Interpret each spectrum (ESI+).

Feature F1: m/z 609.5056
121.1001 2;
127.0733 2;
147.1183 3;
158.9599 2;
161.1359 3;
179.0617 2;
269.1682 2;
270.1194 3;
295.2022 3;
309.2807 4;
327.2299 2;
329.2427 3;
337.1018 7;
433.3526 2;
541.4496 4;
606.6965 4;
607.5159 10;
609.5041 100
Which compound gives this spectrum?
Ion formula probably C37H69O6+. A better scan would help confirm this. tR 12.7 min.

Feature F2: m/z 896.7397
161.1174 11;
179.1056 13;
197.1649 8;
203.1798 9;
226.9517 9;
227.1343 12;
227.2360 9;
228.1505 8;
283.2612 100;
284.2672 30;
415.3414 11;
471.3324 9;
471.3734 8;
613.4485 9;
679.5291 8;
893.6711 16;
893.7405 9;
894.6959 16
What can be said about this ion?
Small ions: 161.1174 C8H17O3+. No confident formula. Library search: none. tR 12.9 min.

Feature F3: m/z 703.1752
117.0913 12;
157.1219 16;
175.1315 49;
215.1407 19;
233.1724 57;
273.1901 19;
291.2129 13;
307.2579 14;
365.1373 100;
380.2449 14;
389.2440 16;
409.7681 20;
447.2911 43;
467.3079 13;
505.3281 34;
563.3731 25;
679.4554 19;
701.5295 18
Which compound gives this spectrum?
Candidate ion formulas, none certain: C32H37BrFN4O8+, score 0.81. Top candidate: [M+H]+ of C32H36BrFN4O8. Under C32H37BrFN4O8+: assigned ions: 447.2911 C28H36FN4+, 273.1901 C12H25N4O3+, 175.1315 C9H19O3+, 157.1219 C9H17O2+, 117.0913 C6H13O2+. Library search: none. tR 13.1 min.

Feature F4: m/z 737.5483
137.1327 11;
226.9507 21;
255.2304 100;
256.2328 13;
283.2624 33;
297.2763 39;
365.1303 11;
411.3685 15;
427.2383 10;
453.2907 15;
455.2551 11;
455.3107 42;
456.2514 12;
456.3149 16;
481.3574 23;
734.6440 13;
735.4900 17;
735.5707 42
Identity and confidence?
Small ions: 137.1327 C10H17+. No confident formula. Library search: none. tR 12.7 min.

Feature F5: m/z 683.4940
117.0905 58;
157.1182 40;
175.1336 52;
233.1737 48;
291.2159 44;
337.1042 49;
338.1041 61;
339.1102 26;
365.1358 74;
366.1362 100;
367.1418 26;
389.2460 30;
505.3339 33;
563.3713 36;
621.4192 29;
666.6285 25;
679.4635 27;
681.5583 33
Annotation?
No confident formula. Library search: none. tR 12.5 min.

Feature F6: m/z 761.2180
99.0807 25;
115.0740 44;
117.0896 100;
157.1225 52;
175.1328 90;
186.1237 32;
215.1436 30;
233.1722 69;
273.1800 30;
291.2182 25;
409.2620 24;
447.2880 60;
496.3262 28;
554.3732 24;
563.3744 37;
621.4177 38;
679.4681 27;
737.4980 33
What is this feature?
Small ions: 157.1225 C9H17O2+, 99.0807 C6H11O+. No confident formula. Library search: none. tR 12.7 min.

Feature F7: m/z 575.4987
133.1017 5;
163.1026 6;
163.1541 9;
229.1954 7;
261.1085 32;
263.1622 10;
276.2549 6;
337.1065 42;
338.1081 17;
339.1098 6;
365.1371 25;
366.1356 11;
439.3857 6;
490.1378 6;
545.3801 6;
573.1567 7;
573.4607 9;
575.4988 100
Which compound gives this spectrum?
Ion formula probably C35H68NaO4+. This ion alone may not settle the call. tR 12.9 min.

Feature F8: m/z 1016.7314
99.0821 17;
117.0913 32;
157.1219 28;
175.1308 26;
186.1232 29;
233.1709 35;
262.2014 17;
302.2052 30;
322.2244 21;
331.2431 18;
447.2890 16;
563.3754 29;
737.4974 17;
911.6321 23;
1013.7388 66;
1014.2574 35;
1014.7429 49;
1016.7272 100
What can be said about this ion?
Small ions: 157.1219 C9H17O2+, 117.0913 C6H13O2+. No confident formula. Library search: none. tR 12.5 min.

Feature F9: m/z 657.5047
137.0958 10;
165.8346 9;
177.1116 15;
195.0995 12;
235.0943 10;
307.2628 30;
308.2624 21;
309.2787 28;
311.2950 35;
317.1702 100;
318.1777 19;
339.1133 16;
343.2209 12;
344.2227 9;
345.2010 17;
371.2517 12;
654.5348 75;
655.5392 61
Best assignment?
Small ions: 137.0958 C9H13O+. No confident formula. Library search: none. tR 12.8 min.

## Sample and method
Organism: Homo sapiens
Mass spectrometer: maXis
Study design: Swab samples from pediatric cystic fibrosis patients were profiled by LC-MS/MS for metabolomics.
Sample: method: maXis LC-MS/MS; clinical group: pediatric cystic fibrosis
Study: Pediatric CF samples
